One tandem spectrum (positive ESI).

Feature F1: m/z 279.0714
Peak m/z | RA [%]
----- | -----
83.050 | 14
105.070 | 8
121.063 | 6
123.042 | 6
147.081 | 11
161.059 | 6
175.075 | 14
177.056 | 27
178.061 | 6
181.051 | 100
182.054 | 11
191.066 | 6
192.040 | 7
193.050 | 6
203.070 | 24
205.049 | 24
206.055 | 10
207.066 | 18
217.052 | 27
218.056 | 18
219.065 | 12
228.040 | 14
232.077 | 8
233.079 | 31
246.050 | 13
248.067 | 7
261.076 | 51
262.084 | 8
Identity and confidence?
Reads as metal adduct ion. (p = 0.60). Elutes at 13.5 min.

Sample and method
Species: Eremophila warnesii
Acquired on: micrOTOF-Q II
Study design: Leaf extracts of 291 species and subspecies of the plant tribe Myoporeae, mainly Eremophila, were profiled by untargeted LC-MS/MS to build a molecular network of chemical diversity. Samples are grouped by phylogenetic clade, leaf traits, pollination, distribution and traditional use. Pooled QC samples are included.
This injection: material: leaf extract; phylogenetic clade: h; setting: eremean
Study: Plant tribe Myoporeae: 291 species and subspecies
